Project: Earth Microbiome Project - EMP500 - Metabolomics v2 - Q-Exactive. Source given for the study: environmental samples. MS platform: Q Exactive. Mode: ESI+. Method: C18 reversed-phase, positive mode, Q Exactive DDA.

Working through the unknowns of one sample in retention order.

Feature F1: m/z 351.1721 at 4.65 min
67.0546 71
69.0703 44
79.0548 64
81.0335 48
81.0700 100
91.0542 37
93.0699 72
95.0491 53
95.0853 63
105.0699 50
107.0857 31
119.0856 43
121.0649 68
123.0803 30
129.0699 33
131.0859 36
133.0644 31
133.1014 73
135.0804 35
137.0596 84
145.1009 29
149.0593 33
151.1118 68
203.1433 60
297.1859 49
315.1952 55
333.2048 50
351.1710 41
Ion formula probably C20H28ClO3+.
Peak assignments: m/z 351.1710 precursor | m/z 315.1952 C20H27O3+ (loss of HCl) | m/z 297.1859 C20H25O2+ (loss of H3ClO) | m/z 203.1433 C14H19O+ | m/z 151.1118 C10H15O+ | m/z 149.0593 C9H9O2+ | m/z 145.1009 C11H13+ | m/z 137.0596 C8H9O2+ | m/z 135.0804 C9H11O+ | m/z 133.1014 C10H13+ | m/z 133.0644 C9H9O+ | m/z 131.0859 C10H11+ | m/z 129.0699 C10H9+ | m/z 123.0803 C8H11O+ | m/z 121.0649 C8H9O+ | m/z 119.0856 C9H11+ | m/z 107.0857 C8H11+ | m/z 105.0699 C8H9+ | m/z 95.0853 C7H11+ | m/z 95.0491 C6H7O+ | m/z 93.0699 C7H9+ | m/z 91.0542 C7H7+ | m/z 81.0700 C6H9+ | m/z 81.0335 C5H5O+ | m/z 79.0548 C6H7+ | m/z 69.0703 C5H9+ | m/z 67.0546 C5H7+

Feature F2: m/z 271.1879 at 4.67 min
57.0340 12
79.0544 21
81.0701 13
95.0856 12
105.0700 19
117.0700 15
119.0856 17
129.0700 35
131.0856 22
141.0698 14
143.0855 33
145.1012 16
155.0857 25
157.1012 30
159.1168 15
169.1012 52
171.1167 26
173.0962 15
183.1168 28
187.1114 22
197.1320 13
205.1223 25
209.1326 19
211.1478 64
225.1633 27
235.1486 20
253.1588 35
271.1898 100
No confident match or formula.

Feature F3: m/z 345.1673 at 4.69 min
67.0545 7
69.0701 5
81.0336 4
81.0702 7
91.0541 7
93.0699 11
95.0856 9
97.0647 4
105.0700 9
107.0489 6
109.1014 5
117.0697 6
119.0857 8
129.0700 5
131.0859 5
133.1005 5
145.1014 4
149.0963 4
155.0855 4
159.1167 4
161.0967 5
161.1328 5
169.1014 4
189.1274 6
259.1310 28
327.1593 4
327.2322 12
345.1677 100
Ion formula probably C18H26NaO5+.
Peak assignments: m/z 345.1677 precursor | m/z 259.1310 C14H20NaO3+ (loss of C4H6O2) | m/z 189.1274 C13H17O+ | m/z 169.1014 C13H13+ | m/z 161.1328 C12H17+ | m/z 161.0967 C11H13O+ | m/z 159.1167 C12H15+ | m/z 155.0855 C12H11+ | m/z 149.0963 C10H13O+ | m/z 145.1014 C11H13+ | m/z 133.1005 C10H13+ | m/z 131.0859 C10H11+ | m/z 129.0700 C10H9+ | m/z 119.0857 C9H11+ | m/z 117.0697 C9H9+ | m/z 109.1014 C8H13+ | m/z 107.0489 C7H7O+ | m/z 105.0700 C8H9+ | m/z 97.0647 C6H9O+ | m/z 95.0856 C7H11+ | m/z 93.0699 C7H9+ | m/z 91.0541 C7H7+ | m/z 81.0702 C6H9+ | m/z 81.0336 C5H5O+ | m/z 69.0701 C5H9+ | m/z 67.0545 C5H7+

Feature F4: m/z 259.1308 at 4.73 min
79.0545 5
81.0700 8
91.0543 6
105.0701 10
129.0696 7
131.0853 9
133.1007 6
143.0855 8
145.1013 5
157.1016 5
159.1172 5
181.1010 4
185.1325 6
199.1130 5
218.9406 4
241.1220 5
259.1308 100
Ion formula probably C14H20NaO3+. This ion alone may not settle the call.
Peak assignments: m/z 259.1308 precursor | m/z 185.1325 C14H17+ (loss of H3NaO3) | m/z 181.1010 C14H13+ (loss of H7NaO3) | m/z 159.1172 C12H15+ | m/z 157.1016 C12H13+ | m/z 145.1013 C11H13+ | m/z 143.0855 C11H11+ | m/z 133.1007 C10H13+ | m/z 131.0853 C10H11+ | m/z 129.0696 C10H9+ | m/z 105.0701 C8H9+ | m/z 91.0543 C7H7+ | m/z 81.0700 C6H9+ | m/z 79.0545 C6H7+

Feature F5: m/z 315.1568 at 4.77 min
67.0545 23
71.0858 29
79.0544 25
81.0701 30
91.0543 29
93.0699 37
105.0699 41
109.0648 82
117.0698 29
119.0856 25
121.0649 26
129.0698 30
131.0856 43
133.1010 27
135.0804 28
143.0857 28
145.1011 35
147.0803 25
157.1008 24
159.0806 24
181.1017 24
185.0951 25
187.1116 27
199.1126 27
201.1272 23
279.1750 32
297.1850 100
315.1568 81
Ion formula probably C17H24NaO4+. This scan alone may not settle the call.
Structure candidates for C17H24O4 [M+Na]+, most likely first: isotrichodermin, CC(=O)OC1CC2(C)C3(C)CCC(C)=CC3OC1C21CO1: 0.14 | CC(=O)OC1CC2C(C)CCC3C(C)C(=O)OC23C=C1C: 0.04 | other: 0.82
Peak assignments: m/z 315.1568 precursor | m/z 201.1272 C14H17O+ | m/z 199.1126 C14H15O+ | m/z 187.1116 C13H15O+ | m/z 181.1017 C14H13+ | m/z 159.0806 C11H11O+ | m/z 157.1008 C12H13+ | m/z 147.0803 C10H11O+ | m/z 145.1011 C11H13+ | m/z 143.0857 C11H11+ | m/z 135.0804 C9H11O+ | m/z 133.1010 C10H13+ | m/z 131.0856 C10H11+ | m/z 129.0698 C10H9+ | m/z 121.0649 C8H9O+ | m/z 119.0856 C9H11+ | m/z 117.0698 C9H9+ | m/z 109.0648 C7H9O+ | m/z 105.0699 C8H9+ | m/z 93.0699 C7H9+ | m/z 91.0543 C7H7+ | m/z 81.0701 C6H9+ | m/z 79.0544 C6H7+ | m/z 71.0858 C5H11+ | m/z 67.0545 C5H7+

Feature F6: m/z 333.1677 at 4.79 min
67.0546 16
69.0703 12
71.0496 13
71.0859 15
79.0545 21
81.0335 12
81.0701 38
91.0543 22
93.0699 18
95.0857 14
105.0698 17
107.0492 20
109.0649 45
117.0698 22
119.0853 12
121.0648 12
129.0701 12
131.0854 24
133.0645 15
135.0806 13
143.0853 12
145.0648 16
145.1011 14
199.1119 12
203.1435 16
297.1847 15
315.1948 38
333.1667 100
Ion formula probably C17H26NaO5+. This ion alone may not settle the call.
Peak assignments: m/z 333.1667 precursor | m/z 203.1435 C14H19O+ | m/z 199.1119 C14H15O+ | m/z 145.1011 C11H13+ | m/z 145.0648 C10H9O+ | m/z 143.0853 C11H11+ | m/z 135.0806 C9H11O+ | m/z 133.0645 C9H9O+ | m/z 131.0854 C10H11+ | m/z 129.0701 C10H9+ | m/z 121.0648 C8H9O+ | m/z 119.0853 C9H11+ | m/z 117.0698 C9H9+ | m/z 109.0649 C7H9O+ | m/z 107.0492 C7H7O+ | m/z 105.0698 C8H9+ | m/z 95.0857 C7H11+ | m/z 93.0699 C7H9+ | m/z 91.0543 C7H7+ | m/z 81.0701 C6H9+ | m/z 81.0335 C5H5O+ | m/z 79.0545 C6H7+ | m/z 71.0859 C5H11+ | m/z 71.0496 C4H7O+ | m/z 69.0703 C5H9+ | m/z 67.0546 C5H7+

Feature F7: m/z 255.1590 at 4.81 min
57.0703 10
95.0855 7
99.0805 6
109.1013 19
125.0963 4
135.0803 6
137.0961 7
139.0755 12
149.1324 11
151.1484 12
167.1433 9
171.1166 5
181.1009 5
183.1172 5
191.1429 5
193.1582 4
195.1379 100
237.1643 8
Likely formula C14H22O4 ([M+H]+, ion C14H23O4+).
Peak assignments: m/z 195.1379 C12H19O2+ (loss of C2H4O2) | m/z 193.1582 C13H21O+ (loss of CH2O3) | m/z 191.1429 C13H19O+ (loss of CH2O2 + H2O) | m/z 183.1172 C14H15+ (loss of H8O4) | m/z 171.1166 C13H15+ (loss of CH8O4) | m/z 167.1433 C11H19O+ (loss of C3H4O3) | m/z 151.1484 C11H19+ | m/z 149.1324 C11H17+ | m/z 139.0755 C8H11O2+ | m/z 137.0961 C9H13O+ | m/z 135.0803 C9H11O+ | m/z 125.0963 C8H13O+ | m/z 109.1013 C8H13+ | m/z 99.0805 C6H11O+ | m/z 95.0855 C7H11+ | m/z 57.0703 C4H9+

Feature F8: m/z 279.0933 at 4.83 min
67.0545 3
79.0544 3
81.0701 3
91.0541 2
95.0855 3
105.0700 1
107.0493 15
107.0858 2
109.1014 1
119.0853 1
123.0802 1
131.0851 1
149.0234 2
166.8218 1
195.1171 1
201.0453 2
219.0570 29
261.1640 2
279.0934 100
Ion formula probably C18H16OP+. This scan alone may not settle the call.
